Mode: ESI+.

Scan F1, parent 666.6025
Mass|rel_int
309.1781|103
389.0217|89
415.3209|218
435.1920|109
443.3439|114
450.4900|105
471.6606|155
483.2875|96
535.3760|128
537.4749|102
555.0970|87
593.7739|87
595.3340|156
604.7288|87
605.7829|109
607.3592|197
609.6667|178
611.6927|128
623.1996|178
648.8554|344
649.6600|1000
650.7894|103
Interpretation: Best ion formula, uncertain: C41H80NO5+. This scan alone may not settle the call. Much of the strong signal is not assigned to this ion. RT = 5871 s CE 35.

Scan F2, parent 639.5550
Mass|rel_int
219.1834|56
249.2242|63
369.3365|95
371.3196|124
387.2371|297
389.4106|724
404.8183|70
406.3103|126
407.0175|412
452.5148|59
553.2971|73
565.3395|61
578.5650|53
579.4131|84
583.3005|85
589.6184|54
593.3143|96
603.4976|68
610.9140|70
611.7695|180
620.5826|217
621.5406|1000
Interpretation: Best ion formula, uncertain: C39H75O6+. RT = 5874 s CE 35.

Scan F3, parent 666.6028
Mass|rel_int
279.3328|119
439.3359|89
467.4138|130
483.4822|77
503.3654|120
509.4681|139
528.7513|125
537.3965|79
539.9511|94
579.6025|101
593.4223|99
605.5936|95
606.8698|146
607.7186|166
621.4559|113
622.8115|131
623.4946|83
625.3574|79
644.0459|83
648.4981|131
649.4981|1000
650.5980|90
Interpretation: Best ion formula, uncertain: C41H80NO5+. This scan alone may not settle the call. Much of the strong signal is not assigned to this ion. RT = 5892 s CE 35.

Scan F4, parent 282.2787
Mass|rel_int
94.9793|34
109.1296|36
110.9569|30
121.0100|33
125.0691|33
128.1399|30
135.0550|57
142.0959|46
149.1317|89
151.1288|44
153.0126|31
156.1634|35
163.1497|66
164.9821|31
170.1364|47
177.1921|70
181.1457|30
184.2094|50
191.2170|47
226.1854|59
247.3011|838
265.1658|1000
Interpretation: Best ion formula, uncertain: C18H36NO+. Much of the strong signal is not assigned to this ion. RT = 5925 s CE 35.

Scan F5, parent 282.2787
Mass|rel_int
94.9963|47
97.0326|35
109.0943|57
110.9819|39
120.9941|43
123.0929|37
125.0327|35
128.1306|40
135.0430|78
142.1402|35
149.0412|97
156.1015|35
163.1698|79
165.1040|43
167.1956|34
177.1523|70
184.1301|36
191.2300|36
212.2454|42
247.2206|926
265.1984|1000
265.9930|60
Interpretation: Best ion formula, uncertain: C18H36NO+. Much of the strong signal is not assigned to this ion. RT = 5961 s CE 35.

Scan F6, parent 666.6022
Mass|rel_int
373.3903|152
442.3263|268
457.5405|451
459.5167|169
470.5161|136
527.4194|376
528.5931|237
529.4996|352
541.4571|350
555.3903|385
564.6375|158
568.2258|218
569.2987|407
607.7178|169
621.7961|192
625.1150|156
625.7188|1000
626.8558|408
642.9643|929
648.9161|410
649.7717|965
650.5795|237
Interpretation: Best ion formula, uncertain: C41H80NO5+. This scan alone may not settle the call. Much of the strong signal is not assigned to this ion. RT = 5973 s CE 35.

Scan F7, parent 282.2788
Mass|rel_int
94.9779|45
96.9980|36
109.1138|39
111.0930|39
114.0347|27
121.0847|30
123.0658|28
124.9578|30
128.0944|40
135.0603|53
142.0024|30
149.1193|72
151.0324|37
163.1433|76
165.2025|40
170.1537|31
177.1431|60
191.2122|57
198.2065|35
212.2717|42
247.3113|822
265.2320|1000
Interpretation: Best ion formula, uncertain: C18H36NO+. Much of the strong signal is not assigned to this ion. RT = 6009 s CE 35.

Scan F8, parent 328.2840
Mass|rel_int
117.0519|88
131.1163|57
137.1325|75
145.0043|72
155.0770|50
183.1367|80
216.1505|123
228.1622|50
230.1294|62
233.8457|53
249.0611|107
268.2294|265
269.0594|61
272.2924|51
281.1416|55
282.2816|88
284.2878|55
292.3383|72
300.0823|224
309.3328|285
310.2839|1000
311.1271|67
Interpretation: Best ion formula, uncertain: C19H38NO3+. This scan alone may not settle the call. Much of the strong signal is not assigned to this ion. RT = 6010 s CE 35.

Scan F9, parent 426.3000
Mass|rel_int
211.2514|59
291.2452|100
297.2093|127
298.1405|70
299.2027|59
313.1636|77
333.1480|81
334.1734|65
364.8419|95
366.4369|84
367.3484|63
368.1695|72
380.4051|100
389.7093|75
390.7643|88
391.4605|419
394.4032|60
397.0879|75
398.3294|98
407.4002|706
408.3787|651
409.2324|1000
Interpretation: Best ion formula, uncertain: C27H40NO3+. Much of the strong signal is not assigned to this ion. RT = 6047 s CE 35.

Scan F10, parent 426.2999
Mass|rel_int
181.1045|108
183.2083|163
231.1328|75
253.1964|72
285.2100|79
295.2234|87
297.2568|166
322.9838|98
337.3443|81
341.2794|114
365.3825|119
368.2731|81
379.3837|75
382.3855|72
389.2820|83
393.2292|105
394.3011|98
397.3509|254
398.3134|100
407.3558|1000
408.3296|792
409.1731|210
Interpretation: Best ion formula, uncertain: C27H40NO3+. Another ion of the same compound would help confirm this. Much of the strong signal is not assigned to this ion. RT = 6072 s CE 35.

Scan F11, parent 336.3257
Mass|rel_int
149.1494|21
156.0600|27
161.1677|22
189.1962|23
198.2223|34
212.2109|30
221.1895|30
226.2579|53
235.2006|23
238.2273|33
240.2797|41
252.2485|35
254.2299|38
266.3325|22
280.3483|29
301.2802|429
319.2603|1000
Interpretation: Best ion formula, uncertain: C22H42NO+. This scan alone may not settle the call. Much of the strong signal is not assigned to this ion. RT = 6097 s CE 35.

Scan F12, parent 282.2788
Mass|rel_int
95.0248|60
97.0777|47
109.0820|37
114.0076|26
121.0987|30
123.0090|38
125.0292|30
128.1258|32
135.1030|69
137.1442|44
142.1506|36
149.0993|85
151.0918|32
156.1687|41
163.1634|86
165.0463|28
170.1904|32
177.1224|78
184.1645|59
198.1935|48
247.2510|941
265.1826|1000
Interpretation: Best ion formula, uncertain: C18H36NO+. Much of the strong signal is not assigned to this ion. RT = 6293 s CE 35.

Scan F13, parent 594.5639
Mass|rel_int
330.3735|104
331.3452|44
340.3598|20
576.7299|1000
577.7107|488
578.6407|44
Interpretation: Likely inorganic or metal-containing ion. This scan alone may not settle the call. RT = 6294 s CE 35.

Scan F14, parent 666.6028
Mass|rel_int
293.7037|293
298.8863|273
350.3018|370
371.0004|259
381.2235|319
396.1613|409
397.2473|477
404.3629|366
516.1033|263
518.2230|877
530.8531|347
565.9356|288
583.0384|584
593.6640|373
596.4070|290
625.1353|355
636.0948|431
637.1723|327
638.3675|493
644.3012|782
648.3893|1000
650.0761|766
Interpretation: Best ion formula, uncertain: C41H80NO5+. This scan alone may not settle the call. Much of the strong signal is not assigned to this ion. RT = 6305 s CE 35.

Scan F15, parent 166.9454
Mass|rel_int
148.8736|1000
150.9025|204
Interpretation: Likely inorganic or metal-containing ion. This scan alone may not settle the call. RT = 6323 s CE 35.

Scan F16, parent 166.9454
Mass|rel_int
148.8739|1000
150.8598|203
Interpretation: Likely inorganic or metal-containing ion. This scan alone may not settle the call. The spectrum may be mixed. RT = 6326 s CE 35.

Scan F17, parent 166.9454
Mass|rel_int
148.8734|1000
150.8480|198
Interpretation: Likely inorganic or metal-containing ion. The spectrum may be mixed. RT = 6328 s CE 35.

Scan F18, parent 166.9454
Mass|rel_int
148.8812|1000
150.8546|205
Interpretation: Likely inorganic or metal-containing ion. This scan alone may not settle the call. RT = 6331 s CE 35.

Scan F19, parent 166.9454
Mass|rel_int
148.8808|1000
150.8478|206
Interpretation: Likely inorganic or metal-containing ion. This scan alone may not settle the call. The spectrum may be mixed. RT = 6332 s CE 35.

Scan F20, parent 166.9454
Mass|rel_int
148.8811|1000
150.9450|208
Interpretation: Likely inorganic or metal-containing ion. This scan alone may not settle the call. RT = 6335 s CE 35.

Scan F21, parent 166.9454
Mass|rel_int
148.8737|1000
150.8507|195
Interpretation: Likely inorganic or metal-containing ion. The spectrum may be mixed. RT = 6337 s CE 35.

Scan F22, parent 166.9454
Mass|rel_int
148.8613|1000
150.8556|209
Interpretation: Likely inorganic or metal-containing ion. This scan alone may not settle the call. RT = 6339 s CE 35.

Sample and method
Listed for the study as a whole: Petroselinum crispum, blank sample
Acquired on: LTQ-FT (Thermo Fisher Scientific)
This injection: organism: Petroselinum crispum; tissue: root; treatment: cultivation shelf grown; cultivar: Paramount
Study: LC-MS analysis of parsley
